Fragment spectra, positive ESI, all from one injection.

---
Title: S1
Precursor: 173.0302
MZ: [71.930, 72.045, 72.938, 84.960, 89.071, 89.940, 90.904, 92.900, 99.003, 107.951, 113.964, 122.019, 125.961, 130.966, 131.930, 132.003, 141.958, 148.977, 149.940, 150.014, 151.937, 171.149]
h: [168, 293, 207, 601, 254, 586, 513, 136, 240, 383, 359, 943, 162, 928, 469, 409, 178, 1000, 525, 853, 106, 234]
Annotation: Likely inorganic or metal-containing ion. Confidence 0.80. RT = 381 s

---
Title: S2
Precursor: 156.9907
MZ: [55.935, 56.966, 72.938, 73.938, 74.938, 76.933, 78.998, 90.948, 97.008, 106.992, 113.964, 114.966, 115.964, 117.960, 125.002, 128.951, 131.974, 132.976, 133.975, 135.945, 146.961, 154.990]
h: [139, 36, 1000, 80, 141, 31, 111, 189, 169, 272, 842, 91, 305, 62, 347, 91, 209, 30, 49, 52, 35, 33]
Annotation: Likely inorganic or metal-containing ion. Confidence 0.80. RT = 381 s

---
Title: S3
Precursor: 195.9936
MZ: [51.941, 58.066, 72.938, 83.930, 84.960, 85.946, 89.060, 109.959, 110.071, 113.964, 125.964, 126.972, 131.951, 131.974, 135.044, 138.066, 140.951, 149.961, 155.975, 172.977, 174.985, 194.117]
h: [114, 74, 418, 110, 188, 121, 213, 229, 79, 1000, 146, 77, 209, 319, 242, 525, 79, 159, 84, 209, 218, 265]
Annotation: Likely inorganic or metal-containing ion. Confidence 0.80. RT = 382 s

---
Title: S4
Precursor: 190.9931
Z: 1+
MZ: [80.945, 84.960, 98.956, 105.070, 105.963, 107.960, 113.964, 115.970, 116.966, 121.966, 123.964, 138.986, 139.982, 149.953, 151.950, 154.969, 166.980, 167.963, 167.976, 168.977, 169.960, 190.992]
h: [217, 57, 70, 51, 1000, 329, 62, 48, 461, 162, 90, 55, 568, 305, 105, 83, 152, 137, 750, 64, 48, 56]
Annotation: Likely inorganic or metal-containing ion. Confidence 0.80. RT = 382 s

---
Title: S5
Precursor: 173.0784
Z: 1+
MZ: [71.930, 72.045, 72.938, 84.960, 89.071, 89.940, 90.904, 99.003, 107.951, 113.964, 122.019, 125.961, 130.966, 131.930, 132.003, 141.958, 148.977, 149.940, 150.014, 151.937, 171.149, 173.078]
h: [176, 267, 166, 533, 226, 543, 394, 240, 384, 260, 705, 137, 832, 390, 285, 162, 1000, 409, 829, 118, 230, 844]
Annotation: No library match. No formula scored well. RT = 383 s

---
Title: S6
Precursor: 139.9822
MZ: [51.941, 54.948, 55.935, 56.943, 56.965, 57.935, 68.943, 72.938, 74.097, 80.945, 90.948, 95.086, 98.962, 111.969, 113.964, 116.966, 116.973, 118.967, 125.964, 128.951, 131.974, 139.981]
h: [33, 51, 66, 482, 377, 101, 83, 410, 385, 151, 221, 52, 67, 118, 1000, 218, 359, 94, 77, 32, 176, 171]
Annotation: Likely inorganic or metal-containing ion. Confidence 0.80. RT = 383 s

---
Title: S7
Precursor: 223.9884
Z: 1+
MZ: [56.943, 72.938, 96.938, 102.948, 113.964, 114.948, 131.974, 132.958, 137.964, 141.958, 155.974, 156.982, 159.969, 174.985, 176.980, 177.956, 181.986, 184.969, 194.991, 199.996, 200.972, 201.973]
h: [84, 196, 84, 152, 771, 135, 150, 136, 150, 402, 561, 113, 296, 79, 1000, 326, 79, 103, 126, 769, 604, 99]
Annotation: Likely inorganic or metal-containing ion. Confidence 0.80. RT = 383 s

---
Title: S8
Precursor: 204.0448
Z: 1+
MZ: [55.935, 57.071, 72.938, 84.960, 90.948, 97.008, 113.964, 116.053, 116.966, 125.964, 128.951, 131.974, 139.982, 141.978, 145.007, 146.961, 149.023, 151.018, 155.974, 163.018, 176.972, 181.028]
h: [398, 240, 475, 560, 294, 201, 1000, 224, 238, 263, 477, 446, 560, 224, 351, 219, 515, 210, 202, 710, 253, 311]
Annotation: Reads as iron adduct ion (FeC8H15NNa+). Confidence 0.91. RT = 383 s

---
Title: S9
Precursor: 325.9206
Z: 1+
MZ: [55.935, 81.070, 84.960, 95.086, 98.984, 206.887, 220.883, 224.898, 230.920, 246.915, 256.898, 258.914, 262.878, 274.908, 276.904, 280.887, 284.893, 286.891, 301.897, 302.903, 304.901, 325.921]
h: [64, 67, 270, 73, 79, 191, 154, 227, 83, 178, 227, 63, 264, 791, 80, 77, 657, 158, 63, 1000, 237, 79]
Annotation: Likely inorganic or metal-containing ion. Confidence 0.80. RT = 383 s

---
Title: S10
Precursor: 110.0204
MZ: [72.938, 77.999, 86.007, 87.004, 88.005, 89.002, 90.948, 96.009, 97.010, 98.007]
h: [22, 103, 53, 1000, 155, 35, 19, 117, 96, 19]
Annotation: Reads as magnesium adduct ion (MgC2H4N3O+). This scan alone may not settle the call. Confidence 0.89. RT = 383 s

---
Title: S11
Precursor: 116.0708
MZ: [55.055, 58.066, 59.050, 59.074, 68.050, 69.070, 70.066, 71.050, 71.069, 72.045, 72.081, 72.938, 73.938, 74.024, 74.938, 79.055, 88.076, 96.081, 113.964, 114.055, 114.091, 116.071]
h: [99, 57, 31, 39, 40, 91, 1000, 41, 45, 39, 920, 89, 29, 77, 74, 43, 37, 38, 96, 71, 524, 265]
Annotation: Ion C5H10NO2+, likely [M+H]+ of C5H9NO2; structure open. Confidence 0.84. RT = 384 s.
Peaks:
55.055 C4H7+ loss of CH3NO2
58.066 C3H8N+ loss of C2H2O2
68.050 C4H6N+ loss of CH4O2
70.066 C4H8N+ loss of CH2O2
71.050 C4H7O+ loss of CH3NO
72.081 C4H10N+ loss of CO2
74.024 C2H4NO2+ loss of C3H6
116.071 C5H10NO2+ (precursor)

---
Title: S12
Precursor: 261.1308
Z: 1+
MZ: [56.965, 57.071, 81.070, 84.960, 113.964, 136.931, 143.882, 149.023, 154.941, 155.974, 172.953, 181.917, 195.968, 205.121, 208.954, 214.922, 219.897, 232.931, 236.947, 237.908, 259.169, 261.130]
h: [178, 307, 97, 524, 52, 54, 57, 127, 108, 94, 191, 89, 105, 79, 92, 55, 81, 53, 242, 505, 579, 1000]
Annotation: Tentative composition C10H22NaO6+. Another ion of the same compound would help confirm this. Much of the strong signal is not assigned to this ion. RT = 384 s

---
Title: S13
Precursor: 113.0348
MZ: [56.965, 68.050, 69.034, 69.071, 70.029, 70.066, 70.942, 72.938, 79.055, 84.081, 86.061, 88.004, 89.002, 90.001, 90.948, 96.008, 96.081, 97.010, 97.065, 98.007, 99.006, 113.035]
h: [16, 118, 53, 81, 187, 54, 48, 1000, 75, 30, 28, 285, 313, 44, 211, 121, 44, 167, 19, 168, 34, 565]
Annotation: Ion formula C4H5N2O2+; adduct and structure open. Much of the strong signal is not assigned to this ion. RT = 385 s

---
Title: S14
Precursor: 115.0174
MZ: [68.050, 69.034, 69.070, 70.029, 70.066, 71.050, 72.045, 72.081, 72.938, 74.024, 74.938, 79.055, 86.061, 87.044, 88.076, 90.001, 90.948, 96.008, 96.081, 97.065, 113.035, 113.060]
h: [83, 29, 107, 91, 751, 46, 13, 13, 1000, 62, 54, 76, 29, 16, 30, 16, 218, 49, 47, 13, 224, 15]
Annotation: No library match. No formula scored well. Low-mass fragments fit 68.050 C4H6N+. RT = 385 s

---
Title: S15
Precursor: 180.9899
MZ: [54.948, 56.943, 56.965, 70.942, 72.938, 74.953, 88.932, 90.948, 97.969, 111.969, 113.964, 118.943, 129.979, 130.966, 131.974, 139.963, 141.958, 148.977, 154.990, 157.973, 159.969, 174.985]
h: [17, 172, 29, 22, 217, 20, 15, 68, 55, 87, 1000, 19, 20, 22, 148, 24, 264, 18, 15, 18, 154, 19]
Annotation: Likely inorganic or metal-containing ion. Confidence 0.80. RT = 386 s

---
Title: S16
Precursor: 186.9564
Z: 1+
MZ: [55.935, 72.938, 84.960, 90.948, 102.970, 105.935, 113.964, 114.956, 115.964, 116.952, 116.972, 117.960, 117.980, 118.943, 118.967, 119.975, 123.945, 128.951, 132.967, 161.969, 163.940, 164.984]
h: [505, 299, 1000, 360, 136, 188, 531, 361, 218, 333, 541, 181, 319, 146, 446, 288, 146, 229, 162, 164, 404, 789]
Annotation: Likely inorganic or metal-containing ion. Confidence 0.80. RT = 386 s

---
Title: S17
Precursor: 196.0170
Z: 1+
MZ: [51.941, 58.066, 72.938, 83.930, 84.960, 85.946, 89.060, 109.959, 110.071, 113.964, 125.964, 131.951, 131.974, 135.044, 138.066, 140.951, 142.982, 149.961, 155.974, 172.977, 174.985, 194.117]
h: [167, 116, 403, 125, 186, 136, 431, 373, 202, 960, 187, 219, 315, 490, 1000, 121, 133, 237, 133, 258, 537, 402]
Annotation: Likely inorganic or metal-containing ion. This scan alone may not settle the call. Confidence 0.78. RT = 386 s

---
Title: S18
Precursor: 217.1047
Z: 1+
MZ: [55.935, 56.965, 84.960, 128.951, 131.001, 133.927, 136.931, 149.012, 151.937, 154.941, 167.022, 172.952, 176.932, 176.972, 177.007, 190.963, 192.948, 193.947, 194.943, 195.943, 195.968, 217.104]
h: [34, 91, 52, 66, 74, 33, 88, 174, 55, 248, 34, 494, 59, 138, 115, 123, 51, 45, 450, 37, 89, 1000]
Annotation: Likely inorganic or metal-containing ion. This scan alone may not settle the call. Confidence 0.78. RT = 386 s

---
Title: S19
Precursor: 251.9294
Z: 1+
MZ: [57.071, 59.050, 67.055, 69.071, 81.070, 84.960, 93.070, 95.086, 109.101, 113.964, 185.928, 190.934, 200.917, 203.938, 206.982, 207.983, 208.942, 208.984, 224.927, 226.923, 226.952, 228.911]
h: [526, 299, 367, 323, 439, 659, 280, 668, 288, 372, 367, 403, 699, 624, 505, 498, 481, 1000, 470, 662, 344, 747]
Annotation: Likely inorganic or metal-containing ion. Confidence 0.80. RT = 386 s

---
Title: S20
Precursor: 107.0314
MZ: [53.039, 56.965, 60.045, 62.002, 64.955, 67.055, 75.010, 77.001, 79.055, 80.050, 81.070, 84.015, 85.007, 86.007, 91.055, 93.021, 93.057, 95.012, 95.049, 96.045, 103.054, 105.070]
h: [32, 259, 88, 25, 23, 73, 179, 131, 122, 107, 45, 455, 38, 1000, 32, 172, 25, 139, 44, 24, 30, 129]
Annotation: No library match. No formula scored well. RT = 386 s

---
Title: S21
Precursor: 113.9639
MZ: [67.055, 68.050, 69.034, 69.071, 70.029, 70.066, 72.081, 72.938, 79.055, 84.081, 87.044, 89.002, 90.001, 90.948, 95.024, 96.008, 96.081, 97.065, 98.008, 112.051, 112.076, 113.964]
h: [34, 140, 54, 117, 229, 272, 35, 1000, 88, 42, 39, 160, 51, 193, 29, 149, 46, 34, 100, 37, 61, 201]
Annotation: Reads as iron adduct ion (FeC2H4NO+). This scan alone may not settle the call. Confidence 0.95. RT = 387 s

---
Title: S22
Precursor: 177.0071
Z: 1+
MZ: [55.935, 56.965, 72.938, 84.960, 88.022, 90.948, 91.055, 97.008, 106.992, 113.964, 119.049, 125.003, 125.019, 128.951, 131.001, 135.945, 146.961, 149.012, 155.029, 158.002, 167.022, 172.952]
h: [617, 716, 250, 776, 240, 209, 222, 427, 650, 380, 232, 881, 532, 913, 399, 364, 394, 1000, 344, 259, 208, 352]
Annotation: Reads as iron adduct ion (FeC2H9N4O2+). Confidence 0.91. RT = 387 s

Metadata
Acquired on: Q Exactive Plus
This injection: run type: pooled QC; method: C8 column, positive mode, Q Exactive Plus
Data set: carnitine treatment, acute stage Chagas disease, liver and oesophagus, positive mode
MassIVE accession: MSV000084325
